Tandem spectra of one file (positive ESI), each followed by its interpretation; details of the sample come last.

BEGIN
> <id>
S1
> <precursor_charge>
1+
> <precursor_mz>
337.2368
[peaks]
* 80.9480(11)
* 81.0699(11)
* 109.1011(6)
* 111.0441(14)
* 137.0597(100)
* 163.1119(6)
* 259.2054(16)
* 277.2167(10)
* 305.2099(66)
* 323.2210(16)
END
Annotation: Likely formula C20H32O4 ([M+H]+, ion C20H33O4+). Observed at 275 s.
Peak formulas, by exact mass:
  81.0699 = C6H9+
  109.1011 = C8H13+
  111.0441 = C6H7O2+
  137.0597 = C8H9O2+
  163.1119 = C11H15O+
  259.2054 = C18H27O+
  277.2167 = C18H29O2+
  305.2099 = C19H29O3+
  323.2210 = C19H31O4+

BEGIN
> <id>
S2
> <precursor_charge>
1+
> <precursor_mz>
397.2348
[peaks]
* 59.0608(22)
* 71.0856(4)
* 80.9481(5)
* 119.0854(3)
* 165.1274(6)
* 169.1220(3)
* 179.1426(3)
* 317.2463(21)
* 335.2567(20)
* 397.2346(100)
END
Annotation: Best ion formula, uncertain: C23H34NaO4+. A better scan would help confirm this. Observed at 278 s.

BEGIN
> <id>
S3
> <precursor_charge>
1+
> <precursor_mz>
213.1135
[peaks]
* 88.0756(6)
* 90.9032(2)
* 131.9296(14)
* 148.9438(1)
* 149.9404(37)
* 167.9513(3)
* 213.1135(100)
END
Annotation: Likely inorganic or metal-containing ion. Observed at 280 s.

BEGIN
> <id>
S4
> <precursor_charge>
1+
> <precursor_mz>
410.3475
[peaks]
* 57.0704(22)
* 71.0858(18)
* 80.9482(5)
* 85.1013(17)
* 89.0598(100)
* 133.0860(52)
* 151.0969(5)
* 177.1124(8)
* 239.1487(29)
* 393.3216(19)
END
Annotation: [M+NH4]+ of C21H44O6; a weak lead is 2-[2-[2-[2-(2-undecoxyethoxy)ethoxy]ethoxy]ethoxy]ethanol, CCCCCCCCCCCOCCOCCOCCOCCOCCO or something close to it. Class: Organooxygen compounds. Observed at 280 s.
Peak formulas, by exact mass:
  57.0704 = C4H9+
  71.0858 = C5H11+
  85.1013 = C6H13+
  151.0969 = C6H15O4+
  239.1487 = C10H23O6+
  393.3216 = C21H45O6+
Ranked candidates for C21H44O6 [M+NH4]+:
  0.58 2-[2-[2-[2-(2-undecoxyethoxy)ethoxy]ethoxy]ethoxy]ethanol, CCCCCCCCCCCOCCOCCOCCOCCOCCO
  0.06 CC(C)CCCCCCCCOCCOCCOCCOCCOCCO
  0.05 CCCCCCCC(C)CCOCCOCCOCCOCCOCCO
  0.05 CCC(C)CCCCCCCOCCOCCOCCOCCOCCO
  0.26 other

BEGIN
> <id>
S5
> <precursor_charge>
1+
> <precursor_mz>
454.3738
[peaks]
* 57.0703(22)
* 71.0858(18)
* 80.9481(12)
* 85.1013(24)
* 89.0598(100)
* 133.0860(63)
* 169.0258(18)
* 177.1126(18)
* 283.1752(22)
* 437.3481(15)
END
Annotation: [M+NH4]+ of C23H48O7; a weak lead is CCCCCCCCCCCOCCOCCOCCOCCOCCOCCO or something close to it. Class: Organooxygen compounds. Observed at 280 s.
Peak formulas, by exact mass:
  57.0703 = C4H9+
  71.0858 = C5H11+
  85.1013 = C6H13+
  89.0598 = C4H9O2+
  133.0860 = C6H13O3+
  177.1126 = C8H17O4+
  283.1752 = C12H27O7+
  437.3481 = C23H49O7+
Ranked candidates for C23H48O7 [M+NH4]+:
  0.66 CCCCCCCCCCCOCCOCCOCCOCCOCCOCCO
  0.34 other

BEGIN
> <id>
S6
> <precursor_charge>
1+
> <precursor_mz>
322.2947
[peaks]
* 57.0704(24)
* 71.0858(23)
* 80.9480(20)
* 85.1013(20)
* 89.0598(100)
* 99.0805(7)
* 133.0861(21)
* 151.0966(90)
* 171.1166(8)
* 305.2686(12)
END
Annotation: Likely 2-[2-(2-undecoxyethoxy)ethoxy]ethanol, CCCCCCCCCCCOCCOCCOCCO or a close isomer (C17H36O4, [M+NH4]+). Class: Organooxygen compounds. Observed at 281 s.
Peak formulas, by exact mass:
  57.0704 = C4H9+
  71.0858 = C5H11+
  85.1013 = C6H13+
  99.0805 = C6H11O+
  151.0966 = C6H15O4+
  305.2686 = C17H37O4+
Ranked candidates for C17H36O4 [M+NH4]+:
  0.71 2-[2-(2-undecoxyethoxy)ethoxy]ethanol, CCCCCCCCCCCOCCOCCOCCO
  0.29 other

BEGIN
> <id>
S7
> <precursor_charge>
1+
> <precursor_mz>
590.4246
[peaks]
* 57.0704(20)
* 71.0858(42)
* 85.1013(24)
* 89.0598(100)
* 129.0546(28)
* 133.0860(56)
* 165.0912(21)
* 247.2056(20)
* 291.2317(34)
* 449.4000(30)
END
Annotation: [M+NH4]+ of C31H56O9; a weak lead is CCCCCCCCCc1ccc(OCCOCCOCCOCCOCCOCCOCCOCCO)cc1 or something close to it. Class: Phenol ethers. Observed at 285 s.
Peak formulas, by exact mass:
  57.0704 = C4H9+
  71.0858 = C5H11+
  85.1013 = C6H13+
  129.0546 = C6H9O3+
  165.0912 = C10H13O2+
  247.2056 = C17H27O+
  291.2317 = C19H31O2+
  449.4000 = C29H53O3+
Ranked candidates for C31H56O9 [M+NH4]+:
  0.42 CCCCCCCCCc1ccc(OCCOCCOCCOCCOCCOCCOCCOCCO)cc1
  0.07 CCCCCCC(C)(C)c1ccc(OCCOCCOCCOCCOCCOCCOCCOCCO)cc1
  0.03 CCC(C)CCC(CC)c1ccc(OCCOCCOCCOCCOCCOCCOCCOCCO)cc1
  0.48 other

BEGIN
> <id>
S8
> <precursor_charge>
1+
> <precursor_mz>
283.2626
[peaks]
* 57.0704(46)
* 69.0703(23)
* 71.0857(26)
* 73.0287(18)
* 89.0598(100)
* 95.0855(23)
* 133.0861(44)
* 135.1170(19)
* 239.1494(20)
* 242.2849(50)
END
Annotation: Best ion formula, uncertain: C18H35O2+. Observed at 286 s.
Peak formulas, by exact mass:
  57.0704 = C4H9+
  69.0703 = C5H9+
  71.0857 = C5H11+
  73.0287 = C3H5O2+
  95.0855 = C7H11+
  135.1170 = C10H15+

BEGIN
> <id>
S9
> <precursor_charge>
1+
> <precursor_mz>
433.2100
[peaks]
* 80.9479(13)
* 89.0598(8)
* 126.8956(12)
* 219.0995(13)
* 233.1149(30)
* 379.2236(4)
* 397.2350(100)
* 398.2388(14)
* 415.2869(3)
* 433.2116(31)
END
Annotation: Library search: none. Formula: undetermined. Precursor loses HCl to 397.2350. By mass alone: 89.0598 C4H9O2+. Observed at 287 s.

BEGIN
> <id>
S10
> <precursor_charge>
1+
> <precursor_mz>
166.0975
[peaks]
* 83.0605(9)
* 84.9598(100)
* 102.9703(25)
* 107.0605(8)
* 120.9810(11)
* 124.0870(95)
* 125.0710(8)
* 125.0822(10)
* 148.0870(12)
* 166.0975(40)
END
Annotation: Best ion formula, uncertain: C8H12N3O+. Observed at 288 s.

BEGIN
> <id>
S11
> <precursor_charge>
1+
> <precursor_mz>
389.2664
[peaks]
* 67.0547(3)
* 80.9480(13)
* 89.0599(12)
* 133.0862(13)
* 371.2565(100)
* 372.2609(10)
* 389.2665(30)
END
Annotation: Likely formula C22H38O4 ([M+Na]+, ion C22H38NaO4+). A better scan would help confirm this. Observed at 288 s.
Peak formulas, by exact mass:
  371.2565 = C22H36NaO3+
  389.2665 = C22H38NaO4+ precursor
Ranked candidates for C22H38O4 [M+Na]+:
  0.18 C=CC(O)(CC=CC1C(O)CC(=O)C1CCCCCCCO)CCCC
  0.06 CCCCCC(O)C=CC1C(CCCCCCC(=O)O)=C(CC)CC1O
  0.05 7-[2-(3-hydroxydec-1-enyl)-5-oxocyclopentyl]heptanoic acid, CCCCCCCC(O)C=CC1CCC(=O)C1CCCCCCC(=O)O
  0.04 CCCCC(C)(O)CC=CC1C(O)CC(=O)C1CCCCCCC(C)=O
  0.67 other

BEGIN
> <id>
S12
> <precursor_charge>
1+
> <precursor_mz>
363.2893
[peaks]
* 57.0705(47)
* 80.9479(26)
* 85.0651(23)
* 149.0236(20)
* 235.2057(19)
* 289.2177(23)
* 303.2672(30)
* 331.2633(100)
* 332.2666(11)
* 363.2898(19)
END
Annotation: Best ion formula, uncertain: C23H39O3+. Observed at 289 s.
Peak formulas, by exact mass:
  57.0705 = C4H9+
  85.0651 = C5H9O+
  235.2057 = C16H27O+
  289.2177 = C19H29O2+
  303.2672 = C21H35O+
  331.2633 = C22H35O2+
  363.2898 = C23H39O3+ precursor
Ranked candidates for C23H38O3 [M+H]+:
  0.11 CCCCOC1CCC2C3CCC4COC(=O)CCC4(C)C3CCC12C
  0.08 Benzoic acid, 2-hydroxy-6-pentadecyl-, methyl ester, CCCCCCCCCCCCCCCc1cccc(O)c1C(=O)OC
  0.05 (1-methoxy-7-methyloctan-2-yl) 3,5-dipropylbenzoate, CCCc1cc(CCC)cc(C(=O)OC(CCCCC(C)C)COC)c1
  0.76 other

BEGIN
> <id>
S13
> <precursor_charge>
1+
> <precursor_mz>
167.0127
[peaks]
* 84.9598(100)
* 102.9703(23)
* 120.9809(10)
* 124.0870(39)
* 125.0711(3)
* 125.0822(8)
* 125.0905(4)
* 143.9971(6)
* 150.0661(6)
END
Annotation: Probably not a sample metabolite as such: calcium adduct ion, CaC5H7N2O2+. Observed at 289 s.

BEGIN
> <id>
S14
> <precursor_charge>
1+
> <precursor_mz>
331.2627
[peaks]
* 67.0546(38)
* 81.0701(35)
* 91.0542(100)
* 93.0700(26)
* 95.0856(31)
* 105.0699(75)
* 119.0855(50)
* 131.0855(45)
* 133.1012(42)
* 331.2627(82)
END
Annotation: Likely formula C22H34O2 ([M+H]+, ion C22H35O2+). Class: Fatty Acyls. Observed at 290 s.
Peak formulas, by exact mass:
  67.0546 = C5H7+
  81.0701 = C6H9+
  91.0542 = C7H7+
  93.0700 = C7H9+
  95.0856 = C7H11+
  105.0699 = C8H9+
  119.0855 = C9H11+
  131.0855 = C10H11+
  133.1012 = C10H13+
  331.2627 = C22H35O2+ precursor

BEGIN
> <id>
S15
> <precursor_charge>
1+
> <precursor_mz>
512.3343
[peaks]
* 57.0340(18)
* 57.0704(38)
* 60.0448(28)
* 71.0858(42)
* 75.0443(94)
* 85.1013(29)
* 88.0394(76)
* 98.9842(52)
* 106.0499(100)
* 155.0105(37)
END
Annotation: Probably LPS O-18:0, C24H50NO8P, as [M+H]+. Observed at 290 s.
Peak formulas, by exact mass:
  57.0340 = C3H5O+
  57.0704 = C4H9+
  60.0448 = C2H6NO+
  71.0858 = C5H11+
  75.0443 = C3H7O2+
  85.1013 = C6H13+
  88.0394 = C3H6NO2+
  98.9842 = H4O4P+
  106.0499 = C3H8NO3+
  155.0105 = C3H8O5P+

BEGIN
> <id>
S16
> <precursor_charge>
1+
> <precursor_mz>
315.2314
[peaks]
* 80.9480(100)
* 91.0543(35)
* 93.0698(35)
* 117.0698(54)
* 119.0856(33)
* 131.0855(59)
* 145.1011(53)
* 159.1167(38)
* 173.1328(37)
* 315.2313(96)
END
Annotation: The ion is C21H31O2+. Observed at 291 s.
Peak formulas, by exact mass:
  91.0543 = C7H7+
  93.0698 = C7H9+
  117.0698 = C9H9+
  119.0856 = C9H11+
  131.0855 = C10H11+
  145.1011 = C11H13+
  159.1167 = C12H15+
  173.1328 = C13H17+
  315.2313 = C21H31O2+ precursor

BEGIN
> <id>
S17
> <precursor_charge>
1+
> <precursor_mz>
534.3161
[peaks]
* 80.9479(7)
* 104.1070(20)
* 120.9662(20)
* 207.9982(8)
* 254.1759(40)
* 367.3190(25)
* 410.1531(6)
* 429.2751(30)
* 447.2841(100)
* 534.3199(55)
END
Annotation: Probably LPS O-18:0, C24H50NO8P, as [M+Na]+. Observed at 291 s.
Peak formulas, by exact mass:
  104.1070 = C5H14NO+
  207.9982 = C3H8NNaO6P+
  254.1759 = C14H24NO3+
  447.2841 = C21H45NaO6P+
  534.3199 = C24H50NNaO8P+ precursor

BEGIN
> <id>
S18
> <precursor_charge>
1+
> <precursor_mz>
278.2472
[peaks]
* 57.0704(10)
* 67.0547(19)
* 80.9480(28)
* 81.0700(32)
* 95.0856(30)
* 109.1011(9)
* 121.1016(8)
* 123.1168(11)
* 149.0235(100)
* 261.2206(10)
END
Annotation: Best ion formula, uncertain: C18H32NO+. Much of the strong signal is not assigned to this ion. Observed at 291 s.

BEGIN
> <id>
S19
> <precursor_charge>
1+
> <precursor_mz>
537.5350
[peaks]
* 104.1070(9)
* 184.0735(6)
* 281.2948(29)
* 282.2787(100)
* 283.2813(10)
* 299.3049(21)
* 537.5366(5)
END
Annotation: [M+H]+ of C34H68N2O2; a weak lead is N-[2-(hexadecanoylamino)ethyl]hexadecanamide, CCCCCCCCCCCCCCCC(=O)NCCNC(=O)CCCCCCCCCCCCCCC or something close to it. Class: Fatty Acyls. Observed at 292 s.
Peak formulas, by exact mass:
  104.1070 = C5H14NO+
  281.2948 = C18H37N2+
  282.2787 = C18H36NO+
  299.3049 = C18H39N2O+
  537.5366 = C34H69N2O2+ precursor
Ranked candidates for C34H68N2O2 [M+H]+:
  0.67 N-[2-(hexadecanoylamino)ethyl]hexadecanamide, CCCCCCCCCCCCCCCC(=O)NCCNC(=O)CCCCCCCCCCCCCCC
  0.33 other

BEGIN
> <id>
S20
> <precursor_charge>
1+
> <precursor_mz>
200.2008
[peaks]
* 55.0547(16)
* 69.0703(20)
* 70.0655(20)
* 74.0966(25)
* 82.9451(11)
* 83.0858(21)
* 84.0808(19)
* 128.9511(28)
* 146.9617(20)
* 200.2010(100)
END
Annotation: Best ion formula, uncertain: C12H26NO+. Observed at 292 s.
Peak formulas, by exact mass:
  55.0547 = C4H7+
  69.0703 = C5H9+
  70.0655 = C4H8N+
  74.0966 = C4H12N+
  83.0858 = C6H11+
  84.0808 = C5H10N+
  200.2010 = C12H26NO+ precursor

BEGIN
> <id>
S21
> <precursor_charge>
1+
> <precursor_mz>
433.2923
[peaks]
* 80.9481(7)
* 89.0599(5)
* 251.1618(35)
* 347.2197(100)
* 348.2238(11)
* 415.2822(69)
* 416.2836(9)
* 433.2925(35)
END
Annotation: Likely formula C24H42O5 ([M+Na]+, ion C24H42NaO5+). Observed at 293 s.
Peak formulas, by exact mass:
  251.1618 = C13H24NaO3+
  347.2197 = C19H32NaO4+
  415.2822 = C24H40NaO4+
  433.2925 = C24H42NaO5+ precursor

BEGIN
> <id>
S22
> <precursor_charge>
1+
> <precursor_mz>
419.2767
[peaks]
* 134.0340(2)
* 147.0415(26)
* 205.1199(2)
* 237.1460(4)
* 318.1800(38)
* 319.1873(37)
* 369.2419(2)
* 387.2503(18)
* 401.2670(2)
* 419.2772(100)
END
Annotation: Likely formula C23H40O5 ([M+Na]+, ion C23H40NaO5+). Observed at 294 s.
Peak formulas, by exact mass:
  147.0415 = C7H8NaO2+
  205.1199 = C11H18NaO2+
  237.1460 = C12H22NaO3+
  318.1800 = C17H27NaO4+•
  319.1873 = C17H28NaO4+
  387.2503 = C22H36NaO4+
  401.2670 = C23H38NaO4+
  419.2772 = C23H40NaO5+ precursor

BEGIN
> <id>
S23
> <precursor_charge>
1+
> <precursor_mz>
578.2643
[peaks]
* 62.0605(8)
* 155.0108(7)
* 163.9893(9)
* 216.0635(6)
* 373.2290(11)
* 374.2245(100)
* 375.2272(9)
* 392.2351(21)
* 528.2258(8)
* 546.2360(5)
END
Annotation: Likely siloxane background ion. A better scan would help confirm this. Observed at 295 s.

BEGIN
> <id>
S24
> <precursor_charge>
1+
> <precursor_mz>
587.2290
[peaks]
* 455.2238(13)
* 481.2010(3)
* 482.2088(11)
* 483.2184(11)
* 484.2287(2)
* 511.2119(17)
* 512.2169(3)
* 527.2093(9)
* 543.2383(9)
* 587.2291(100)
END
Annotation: Likely formula C35H30N4O5 ([M+H]+, ion C35H31N4O5+). Class: Tetrapyrroles and derivatives. Observed at 295 s.
Peak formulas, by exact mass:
  482.2088 = C29H28N3O4+
  484.2287 = C34H30NO2+
  511.2119 = C33H27N4O2+
  527.2093 = C33H27N4O3+
  543.2383 = C34H31N4O3+
  587.2291 = C35H31N4O5+ precursor
Ranked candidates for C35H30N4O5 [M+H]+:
  0.30 C=CC1=C(C)c2cc3[nH]c(c(C=CC(=O)O)c3C)c3c4nc(cc5[nH]c(cc1n2)c(C)c5C=C)C(C)=C4C(=O)C3C(=O)OC
  0.70 other

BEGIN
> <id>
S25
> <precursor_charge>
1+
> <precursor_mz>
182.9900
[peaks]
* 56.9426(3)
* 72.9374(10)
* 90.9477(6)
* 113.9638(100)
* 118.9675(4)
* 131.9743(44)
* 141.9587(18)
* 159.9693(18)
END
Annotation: Likely inorganic or metal-containing ion. Observed at 296 s.

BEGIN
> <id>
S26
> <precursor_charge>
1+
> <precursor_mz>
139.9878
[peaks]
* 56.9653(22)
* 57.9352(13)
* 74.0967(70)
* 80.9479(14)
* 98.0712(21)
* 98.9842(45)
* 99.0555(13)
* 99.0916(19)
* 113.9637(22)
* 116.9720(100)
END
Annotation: Likely inorganic or metal-containing ion. A better scan would help confirm this. Observed at 296 s.

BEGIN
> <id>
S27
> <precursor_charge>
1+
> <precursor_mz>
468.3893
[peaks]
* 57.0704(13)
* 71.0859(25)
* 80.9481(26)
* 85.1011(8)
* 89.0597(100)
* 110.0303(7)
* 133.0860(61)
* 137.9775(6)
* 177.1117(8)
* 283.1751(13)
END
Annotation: [M+NH4]+ of C24H50O7; a weak lead is Hexaethylene glycol monododecyl ether, CCCCCCCCCCCCOCCOCCOCCOCCOCCOCCO or something close to it. Class: Organooxygen compounds. Observed at 297 s.
Peak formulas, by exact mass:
  57.0704 = C4H9+
  71.0859 = C5H11+
  85.1011 = C6H13+
  283.1751 = C12H27O7+
Ranked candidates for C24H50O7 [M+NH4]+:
  0.54 Hexaethylene glycol monododecyl ether, CCCCCCCCCCCCOCCOCCOCCOCCOCCOCCO
  0.46 other

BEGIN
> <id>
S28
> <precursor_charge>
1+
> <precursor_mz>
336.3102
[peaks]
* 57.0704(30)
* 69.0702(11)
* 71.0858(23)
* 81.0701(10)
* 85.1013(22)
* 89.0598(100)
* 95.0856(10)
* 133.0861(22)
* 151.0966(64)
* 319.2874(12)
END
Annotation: Likely Triethylene Glycol Monododecyl Ether, CCCCCCCCCCCCOCCOCCOCCO or a close isomer (C18H38O4, [M+NH4]+). Class: Organooxygen compounds. Observed at 297 s.
Peak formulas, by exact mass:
  57.0704 = C4H9+
  69.0702 = C5H9+
  71.0858 = C5H11+
  81.0701 = C6H9+
  85.1013 = C6H13+
  95.0856 = C7H11+
  151.0966 = C6H15O4+
Ranked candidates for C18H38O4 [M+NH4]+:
  0.78 Triethylene Glycol Monododecyl Ether, CCCCCCCCCCCCOCCOCCOCCO
  0.03 2-[2-[2-(10-methylundecoxy)ethoxy]ethoxy]ethanol, CC(C)CCCCCCCCCOCCOCCOCCO
  0.19 other

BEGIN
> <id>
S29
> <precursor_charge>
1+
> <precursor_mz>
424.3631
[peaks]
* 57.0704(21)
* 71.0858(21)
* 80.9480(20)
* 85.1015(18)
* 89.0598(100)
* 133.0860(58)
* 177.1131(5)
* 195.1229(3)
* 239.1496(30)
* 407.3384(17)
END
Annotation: [M+NH4]+ of C22H46O6; a weak lead is Laureth-5, CCCCCCCCCCCCOCCOCCOCCOCCOCCO or something close to it. Class: Organooxygen compounds. Observed at 297 s.
Peak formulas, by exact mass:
  57.0704 = C4H9+
  71.0858 = C5H11+
  85.1015 = C6H13+
  239.1496 = C10H23O6+
  407.3384 = C22H47O6+
Ranked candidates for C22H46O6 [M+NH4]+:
  0.68 Laureth-5, CCCCCCCCCCCCOCCOCCOCCOCCOCCO
  0.07 CCCCCC(C)CCCCCOCCOCCOCCOCCOCCO
  0.06 CCCCCCCCC(C)CCOCCOCCOCCOCCOCCO
  0.03 CCCCCCC(C)CCCCOCCOCCOCCOCCOCCO
  0.16 other

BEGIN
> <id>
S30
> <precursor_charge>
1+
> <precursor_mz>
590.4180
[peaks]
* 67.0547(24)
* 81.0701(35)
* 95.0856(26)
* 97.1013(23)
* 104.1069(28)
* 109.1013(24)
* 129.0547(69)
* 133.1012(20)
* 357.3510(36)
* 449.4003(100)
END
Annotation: Likely formula C31H60NO7P ([M+H]+, ion C31H61NO7P+). Class: Glycerophospholipids. Observed at 297 s.
Peak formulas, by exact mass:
  67.0547 = C5H7+
  81.0701 = C6H9+
  95.0856 = C7H11+
  97.1013 = C7H13+
  104.1069 = C5H14NO+
  109.1013 = C8H13+
  129.0547 = C6H9O3+
  133.1012 = C10H13+
  357.3510 = C26H45+
  449.4003 = C29H53O3+

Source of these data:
Source given for the study: environmental samples
Acquired on: Q Exactive
Preparation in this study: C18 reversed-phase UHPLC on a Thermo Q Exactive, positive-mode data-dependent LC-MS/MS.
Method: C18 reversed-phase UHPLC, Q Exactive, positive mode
Dataset: EMP 500 Metabolomics
Repository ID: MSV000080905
